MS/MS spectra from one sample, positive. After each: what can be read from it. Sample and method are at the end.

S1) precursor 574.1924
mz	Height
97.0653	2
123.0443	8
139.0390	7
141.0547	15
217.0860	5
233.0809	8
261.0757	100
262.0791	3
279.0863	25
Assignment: Tentative formulas, best first: C28H32NO12+ (100% of fragment height). If C28H32NO12+: fragment formulas: 279.0863 C14H15O6+, 261.0757 C14H13O5+, 233.0809 C13H13O4+, 217.0860 C13H13O3+, 141.0547 C7H9O3+, 139.0390 C7H7O3+, 123.0443 C7H7O2+. tR 30.3 min.

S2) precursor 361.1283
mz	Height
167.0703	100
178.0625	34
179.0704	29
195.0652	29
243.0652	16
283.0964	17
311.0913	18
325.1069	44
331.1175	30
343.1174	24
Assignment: Ion C19H21O7+, likely [M+H]+ of C19H20O7; structure open. tR 32.0 min.
Peaks: 311.0913 C18H15O5+; 243.0652 C14H11O4+; 195.0652 C10H11O4+; 179.0704 C10H11O3+; 178.0625 C10H10O3+•; 167.0703 C9H11O3+

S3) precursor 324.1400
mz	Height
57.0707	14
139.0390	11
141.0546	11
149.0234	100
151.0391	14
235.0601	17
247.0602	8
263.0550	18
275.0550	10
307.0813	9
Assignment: Probably not a sample metabolite as such: calcium adduct ion, CaC11H28N2O4S+. tR 30.3 min.

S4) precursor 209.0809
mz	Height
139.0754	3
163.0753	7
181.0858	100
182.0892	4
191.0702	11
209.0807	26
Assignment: Ion C11H13O4+, likely [M+H]+ of C11H12O4; structure open. tR 31.5 min.
Peaks: 209.0807 C11H13O4+ (precursor); 191.0702 C11H11O3+; 181.0858 C10H13O3+; 163.0753 C10H11O2+

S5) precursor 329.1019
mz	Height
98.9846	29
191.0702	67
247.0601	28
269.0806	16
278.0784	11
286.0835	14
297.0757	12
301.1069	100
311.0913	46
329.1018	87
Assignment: Ion C18H17O6+, likely [M+H]+ of C18H16O6; structure open. tR 31.2 min.

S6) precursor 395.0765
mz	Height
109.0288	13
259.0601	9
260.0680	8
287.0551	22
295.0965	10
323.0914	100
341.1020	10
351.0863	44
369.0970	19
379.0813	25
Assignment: Best ion formula, uncertain: C21H15O8+. tR 31.0 min.
Structure candidates for C21H14O8 [M+H]+, most likely first: Prostalidin A, COc1c2c(cc3c(-c4cc5c(cc4O)OCO5)c4c(cc13)C(=O)OC4)OCO2, p=0.17; not listed, p=0.83
Peaks: 351.0863 C20H15O6+; 323.0914 C19H15O5+; 295.0965 C18H15O4+; 287.0551 C15H11O6+; 259.0601 C14H11O5+; 109.0288 C6H5O2+

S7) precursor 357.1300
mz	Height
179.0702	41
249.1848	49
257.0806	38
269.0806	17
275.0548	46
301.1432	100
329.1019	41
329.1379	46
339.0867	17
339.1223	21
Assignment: Probably not a sample metabolite as such: calcium adduct ion, CaC12H26N2O6Na+. tR 30.6 min.

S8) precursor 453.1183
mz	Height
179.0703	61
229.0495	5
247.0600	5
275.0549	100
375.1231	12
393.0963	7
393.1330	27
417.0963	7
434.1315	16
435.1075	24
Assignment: Probably not a sample metabolite as such: calcium adduct ion, CaC17H30O9Cl+. tR 31.8 min.

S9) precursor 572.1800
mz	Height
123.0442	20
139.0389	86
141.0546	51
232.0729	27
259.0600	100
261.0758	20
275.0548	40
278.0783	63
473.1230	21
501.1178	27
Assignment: By mass alone: 123.0442 C7H7O2+. tR 31.2 min.

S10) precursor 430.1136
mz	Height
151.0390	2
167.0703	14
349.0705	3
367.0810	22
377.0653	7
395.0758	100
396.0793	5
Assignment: Composition C21H20NO9+; not identified further. tR 31.5 min.

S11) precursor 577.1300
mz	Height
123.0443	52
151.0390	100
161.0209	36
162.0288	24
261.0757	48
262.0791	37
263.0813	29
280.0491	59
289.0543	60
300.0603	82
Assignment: Best ion formula, uncertain: C28H26NaO12+. This ion alone may not settle the call. tR 31.0 min.
Peaks: 289.0543 C9H14NaO9+; 261.0757 C14H13O5+; 162.0288 C7H7NaO3+•; 161.0209 C7H6NaO3+; 151.0390 C8H7O3+; 123.0443 C7H7O2+

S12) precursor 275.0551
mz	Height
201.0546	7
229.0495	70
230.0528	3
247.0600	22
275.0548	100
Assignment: Ion C14H11O6+, likely [M+H]+ of C14H10O6; structure open. tR 31.6 min.
Peaks: 275.0548 C14H11O6+ (precursor); 247.0600 C13H11O5+; 229.0495 C13H9O4+; 201.0546 C12H9O3+

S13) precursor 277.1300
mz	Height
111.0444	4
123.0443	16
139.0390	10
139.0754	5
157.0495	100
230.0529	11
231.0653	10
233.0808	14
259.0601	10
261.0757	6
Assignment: Tentatively Triethyl citrate, CCOC(=O)CC(O)(CC(=O)OCC)C(=O)OCC or a related isomer (C12H20O7, [M+H]+). tR 31.0 min.
Structure candidates for C12H20O7 [M+H]+, most likely first: Triethyl citrate, CCOC(=O)CC(O)(CC(=O)OCC)C(=O)OCC, p=0.41; not listed, p=0.59
Peaks: 157.0495 C7H9O4+; 139.0754 C8H11O2+; 139.0390 C7H7O3+; 123.0443 C7H7O2+; 111.0444 C6H7O2+

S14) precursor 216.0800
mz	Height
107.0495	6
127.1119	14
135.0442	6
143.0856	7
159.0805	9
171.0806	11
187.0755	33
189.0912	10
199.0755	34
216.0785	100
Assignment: By mass alone: 143.0856 C11H11+, 127.1119 C8H15O+, 107.0495 C7H7O+. tR 30.9 min.

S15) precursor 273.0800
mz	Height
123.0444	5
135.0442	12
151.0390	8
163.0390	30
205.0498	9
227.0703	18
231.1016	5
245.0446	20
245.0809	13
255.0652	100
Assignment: Probably not a sample metabolite as such: calcium adduct ion, CaC14H17O3+. tR 31.0 min.

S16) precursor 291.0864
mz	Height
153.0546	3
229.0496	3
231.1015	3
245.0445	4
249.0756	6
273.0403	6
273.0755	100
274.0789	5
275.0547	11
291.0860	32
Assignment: Ion C15H15O6+, likely [M+H]+ of C15H14O6; structure open. tR 31.5 min.

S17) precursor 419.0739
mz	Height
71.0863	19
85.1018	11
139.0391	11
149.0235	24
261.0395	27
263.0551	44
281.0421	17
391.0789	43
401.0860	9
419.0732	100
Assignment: Mass differences fit CO to 391.0789. Tentative formulas, best first: C21H16NaO8+ (88% of fragment height). Top candidate: [M+Na]+ of C21H16O8. If C21H16NaO8+: peaks explained: 391.0789 C20H16NaO7+, 281.0421 C14H10NaO5+, 263.0551 C13H11O6+, 261.0395 C13H9O6+, 149.0235 C8H5O3+, 139.0391 C7H7O3+. tR 31.4 min.

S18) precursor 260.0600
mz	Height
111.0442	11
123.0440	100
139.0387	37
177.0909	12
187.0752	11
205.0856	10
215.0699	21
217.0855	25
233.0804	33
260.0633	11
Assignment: By mass alone: 111.0442 C6H7O2+. tR 30.5 min.

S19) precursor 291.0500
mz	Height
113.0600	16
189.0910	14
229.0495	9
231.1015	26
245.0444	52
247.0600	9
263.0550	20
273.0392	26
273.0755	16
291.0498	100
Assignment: Ion C14H11O7+, likely [M+H]+ of C14H10O7; structure open. tR 30.2 min.
Peaks: 291.0498 C14H11O7+ (precursor); 263.0550 C13H11O6+; 247.0600 C13H11O5+; 245.0444 C13H9O5+; 229.0495 C13H9O4+

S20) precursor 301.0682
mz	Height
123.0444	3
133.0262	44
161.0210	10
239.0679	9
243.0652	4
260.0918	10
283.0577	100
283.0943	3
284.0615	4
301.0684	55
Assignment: Ion C14H14NaO6+, likely [M+Na]+ of C14H14O6; structure open. tR 31.0 min.
Peaks: 301.0684 C14H14NaO6+ (precursor); 283.0577 C14H12NaO5+; 243.0652 C14H11O4+; 239.0679 C13H12NaO3+; 161.0210 C7H6NaO3+; 133.0262 C6H6NaO2+

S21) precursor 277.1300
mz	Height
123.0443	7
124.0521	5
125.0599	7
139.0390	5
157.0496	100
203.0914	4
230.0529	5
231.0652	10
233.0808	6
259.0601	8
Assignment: Tentatively Triethyl citrate, CCOC(=O)CC(O)(CC(=O)OCC)C(=O)OCC or a related isomer (C12H20O7, [M+H]+). tR 30.5 min.
Structure candidates for C12H20O7 [M+H]+, most likely first: Triethyl citrate, CCOC(=O)CC(O)(CC(=O)OCC)C(=O)OCC, p=0.42; not listed, p=0.58
Peaks: 203.0914 C9H15O5+; 157.0496 C7H9O4+; 139.0390 C7H7O3+; 125.0599 C7H9O2+; 123.0443 C7H7O2+

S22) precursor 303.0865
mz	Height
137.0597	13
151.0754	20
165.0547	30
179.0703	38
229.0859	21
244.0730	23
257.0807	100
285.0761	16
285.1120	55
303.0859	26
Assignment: Ion C16H15O6+, likely [M+H]+ of C16H14O6; structure open. tR 32.1 min.
Peaks: 303.0859 C16H15O6+ (precursor); 285.0761 C16H13O5+; 244.0730 C14H12O4+•; 229.0859 C14H13O3+; 179.0703 C10H11O3+; 165.0547 C9H9O3+; 151.0754 C9H11O2+; 137.0597 C8H9O2+

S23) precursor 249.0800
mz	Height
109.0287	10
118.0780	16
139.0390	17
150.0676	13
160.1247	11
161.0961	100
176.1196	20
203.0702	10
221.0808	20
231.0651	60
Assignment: Unknown. tR 31.7 min.

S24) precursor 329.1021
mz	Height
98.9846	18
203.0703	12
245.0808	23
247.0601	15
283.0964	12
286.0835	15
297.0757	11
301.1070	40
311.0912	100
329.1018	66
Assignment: Ion C18H17O6+, likely [M+H]+ of C18H16O6; structure open. tR 32.0 min.
Peaks: 329.1018 C18H17O6+ (precursor); 301.1070 C17H17O5+; 297.0757 C17H13O5+; 286.0835 C16H14O5+•; 283.0964 C17H15O4+; 247.0601 C13H11O5+; 245.0808 C14H13O4+; 203.0703 C12H11O3+

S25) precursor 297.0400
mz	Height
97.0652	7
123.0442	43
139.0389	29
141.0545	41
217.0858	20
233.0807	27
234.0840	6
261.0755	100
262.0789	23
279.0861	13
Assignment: No confident match or formula. tR 31.6 min.

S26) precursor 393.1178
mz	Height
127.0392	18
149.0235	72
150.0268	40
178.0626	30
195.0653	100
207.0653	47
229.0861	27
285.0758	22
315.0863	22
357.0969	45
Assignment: Probably not a sample metabolite as such: calcium adduct ion, CaC16H23N3O6+. tR 30.6 min.

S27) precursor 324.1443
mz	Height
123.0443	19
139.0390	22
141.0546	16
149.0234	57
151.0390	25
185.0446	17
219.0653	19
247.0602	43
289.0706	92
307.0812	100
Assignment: Ion C16H22NO6+, likely [M+NH4]+ of C16H18O6; structure open. tR 31.6 min.
Peaks: 247.0602 C13H11O5+; 219.0653 C12H11O4+; 185.0446 C8H9O5+; 151.0390 C8H7O3+; 149.0234 C8H5O3+; 141.0546 C7H9O3+; 139.0390 C7H7O3+; 123.0443 C7H7O2+

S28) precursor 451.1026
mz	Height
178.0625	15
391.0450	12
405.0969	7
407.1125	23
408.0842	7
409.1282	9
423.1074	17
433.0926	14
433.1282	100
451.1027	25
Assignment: Best ion formula, uncertain: C24H19O9+. tR 31.3 min.

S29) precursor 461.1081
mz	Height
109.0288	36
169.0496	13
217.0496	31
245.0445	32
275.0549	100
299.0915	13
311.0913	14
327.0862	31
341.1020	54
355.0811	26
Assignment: Ion C22H21O11+, likely [M+H]+ of C22H20O11; structure open. tR 30.8 min.
Peaks: 355.0811 C19H15O7+; 341.1020 C19H17O6+; 327.0862 C18H15O6+; 299.0915 C17H15O5+; 275.0549 C14H11O6+; 245.0445 C13H9O5+; 217.0496 C12H9O4+; 169.0496 C8H9O4+; 109.0288 C6H5O2+

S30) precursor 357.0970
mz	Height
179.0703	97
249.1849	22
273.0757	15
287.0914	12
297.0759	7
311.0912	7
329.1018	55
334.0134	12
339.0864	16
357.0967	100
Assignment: Ion C19H17O7+, likely [M+H]+ of C19H16O7; structure open. tR 32.1 min.
Peaks: 357.0967 C19H17O7+ (precursor); 339.0864 C19H15O6+; 297.0759 C17H13O5+; 287.0914 C16H15O5+; 273.0757 C15H13O5+; 179.0703 C10H11O3+

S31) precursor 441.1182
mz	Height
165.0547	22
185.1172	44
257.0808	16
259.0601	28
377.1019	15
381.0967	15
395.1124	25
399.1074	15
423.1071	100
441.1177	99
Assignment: Ion C23H21O9+, likely [M+H]+ of C23H20O9; structure open. tR 30.2 min.

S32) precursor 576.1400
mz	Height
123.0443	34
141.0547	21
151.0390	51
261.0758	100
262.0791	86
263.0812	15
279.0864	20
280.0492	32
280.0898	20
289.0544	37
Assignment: By mass alone: 151.0390 C8H7O3+, 141.0547 C7H9O3+, 123.0443 C7H7O2+. tR 31.0 min.

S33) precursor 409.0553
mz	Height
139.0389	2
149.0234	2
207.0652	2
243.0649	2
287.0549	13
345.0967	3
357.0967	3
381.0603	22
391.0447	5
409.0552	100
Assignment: Best ion formula, uncertain: C21H13O9+. tR 30.5 min.

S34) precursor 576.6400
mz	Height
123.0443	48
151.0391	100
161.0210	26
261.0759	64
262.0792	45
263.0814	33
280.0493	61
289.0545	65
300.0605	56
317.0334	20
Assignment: By mass alone: 123.0443 C7H7O2+. tR 31.0 min.

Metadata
Sample origin: Aspergillus nidulans
Instrument: Q Exactive
Preparation in this study: Organic solvent extracts of fungal cultures analysed by LC-MS/MS on a Q Exactive.
Run details: extract: organic solvent extract; genotype: rpdA knockdown; strain: FGSC A4
Project: Effect of HDAC inhibition on metabolome of Aspergillus nidulans and discovery of many aspercryptins
Accession: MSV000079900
